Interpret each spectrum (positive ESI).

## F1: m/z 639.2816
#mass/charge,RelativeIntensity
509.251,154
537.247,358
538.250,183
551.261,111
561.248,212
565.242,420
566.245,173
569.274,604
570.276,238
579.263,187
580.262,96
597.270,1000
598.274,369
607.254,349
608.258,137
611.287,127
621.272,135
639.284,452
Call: Ion C36H39N4O7+, likely [M+H]+ of C36H38N4O7; structure open. This scan alone may not settle the call. Estimated probability 0.72. RT 222 s.
Chance of each structure for C36H38N4O7 [M+H]+: C=CC1=C(C)C(C=C2N=C(C3=c4[nH]c(=Cc5[nH]c(C=O)c(C)c5CC)c(C)c4C(=O)C3C(=O)OC)C(CCC(=O)OC)C2C)=NC1=O: 0.14 | C=Cc1c2[nH]c(c1CO)C=C1NC(=C3c4[nH]c(c(C)c4C(=O)C3C(=O)OC)C=c3[nH]c(c(C=O)c3CC)=C2)C(CCC(=O)OC)C1C: 0.05 | C=Cc1c2[nH]c(c1C)C=C1NC(=C3c4[nH]c(c(CO)c4C(=O)C3C(=O)OC)C=c3[nH]c(c(C=O)c3CC)=C2)C(CCC(=O)OC)C1C: 0.03 | none of these: 0.78
Annotated peaks: 639.284 C36H39N4O7+ precursor | 621.272 C36H37N4O6+ (loss of H2O) | 611.287 C35H39N4O6+ (loss of CO) | 607.254 C35H35N4O6+ (loss of CH4O) | 597.270 C34H37N4O6+ (loss of C2H2O) | 569.274 C33H37N4O5+ (loss of C3H2O2) | 561.248 C34H33N4O4+ (loss of C2H6O3) | 537.247 C29H35N3O7+• | 509.251 C28H35N3O6+•

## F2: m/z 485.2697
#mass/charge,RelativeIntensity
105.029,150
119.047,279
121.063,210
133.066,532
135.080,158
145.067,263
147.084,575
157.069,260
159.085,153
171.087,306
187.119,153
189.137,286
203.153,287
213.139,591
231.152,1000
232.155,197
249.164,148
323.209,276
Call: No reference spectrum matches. Formula: undetermined. Low-mass fragments fit 135.080 C9H11O+. RT 172 s.

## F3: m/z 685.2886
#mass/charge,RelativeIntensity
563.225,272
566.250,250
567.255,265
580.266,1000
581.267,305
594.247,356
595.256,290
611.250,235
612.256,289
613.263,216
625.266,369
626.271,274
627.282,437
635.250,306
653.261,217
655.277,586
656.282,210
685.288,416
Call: Ion C37H41N4O9+, likely [M+H]+ of C37H40N4O9; structure open. Estimated probability 0.75. RT 223 s.
Annotated peaks: 685.288 C37H41N4O9+ precursor | 655.277 C36H39N4O8+ (loss of CH2O) | 653.261 C36H37N4O8+ (loss of CH4O) | 635.250 C36H35N4O7+ (loss of CH6O2) | 627.282 C35H39N4O7+ (loss of C2H2O2) | 625.266 C35H37N4O7+ (loss of C2H4O2) | 612.256 C34H36N4O7+• | 611.250 C34H35N4O7+ (loss of C3H6O2) | 595.256 C34H35N4O6+ (loss of C3H6O3) | 580.266 C31H38N3O8+ | 566.250 C30H36N3O8+ | 563.225 C30H33N3O8+•

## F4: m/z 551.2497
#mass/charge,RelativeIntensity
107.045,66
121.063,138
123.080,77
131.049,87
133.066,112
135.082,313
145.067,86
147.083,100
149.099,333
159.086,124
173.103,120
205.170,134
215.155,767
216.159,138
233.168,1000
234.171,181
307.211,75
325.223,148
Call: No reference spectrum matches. Formula: undetermined. Low-mass fragments fit 173.103 C6H13N4O2+, 123.080 C8H11O+. RT 196 s.

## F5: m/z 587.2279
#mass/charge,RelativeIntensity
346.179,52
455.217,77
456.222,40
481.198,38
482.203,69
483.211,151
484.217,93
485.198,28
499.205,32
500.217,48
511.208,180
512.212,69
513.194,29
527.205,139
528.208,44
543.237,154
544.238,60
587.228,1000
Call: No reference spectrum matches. Ranked ion formulas (unconfirmed): C26H39N2O11S+ 0.42. Precursor loses CO2 to 543.237, C2H4O2 to 527.205. RT 224 s.

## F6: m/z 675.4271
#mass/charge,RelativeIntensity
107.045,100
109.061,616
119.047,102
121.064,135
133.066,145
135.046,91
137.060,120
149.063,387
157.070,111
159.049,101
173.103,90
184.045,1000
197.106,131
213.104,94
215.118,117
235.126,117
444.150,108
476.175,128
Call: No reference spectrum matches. Formula: undetermined. Low-mass fragments fit 137.060 C8H9O2+. RT 219 s.

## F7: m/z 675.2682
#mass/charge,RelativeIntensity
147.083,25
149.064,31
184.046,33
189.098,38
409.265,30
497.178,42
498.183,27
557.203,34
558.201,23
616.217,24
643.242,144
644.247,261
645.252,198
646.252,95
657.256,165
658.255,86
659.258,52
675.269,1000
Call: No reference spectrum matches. Formula: undetermined. Precursor loses H2O to 657.256, CH4O to 643.242. RT 179 s.

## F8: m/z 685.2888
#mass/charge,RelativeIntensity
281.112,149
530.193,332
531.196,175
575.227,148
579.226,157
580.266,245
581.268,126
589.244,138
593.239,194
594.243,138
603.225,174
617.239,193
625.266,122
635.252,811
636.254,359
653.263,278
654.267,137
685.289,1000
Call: Ion C37H41N4O9+, likely [M+H]+ of C37H40N4O9; structure open. Estimated probability 0.76. RT 220 s.
Annotated peaks: 685.289 C37H41N4O9+ precursor | 635.252 C36H35N4O7+ (loss of CH6O2) | 625.266 C35H37N4O7+ (loss of C2H4O2) | 617.239 C36H33N4O6+ (loss of CH8O3) | 603.225 C35H31N4O6+ (loss of C2H10O3) | 594.243 C31H36N3O9+ (loss of C6H5N) | 593.239 C34H33N4O6+ (loss of C3H8O3) | 580.266 C31H38N3O8+ | 579.226 C35H33NO7+• | 575.227 C33H35O9+ | 530.193 C29H28N3O7+

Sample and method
Source: Pseudo-nitzschia multistriata
Instrument: impact HD
Sample metadata: material: cells (endometabolome)
Project: Pseudo-nitzschia multistriata
Keywords: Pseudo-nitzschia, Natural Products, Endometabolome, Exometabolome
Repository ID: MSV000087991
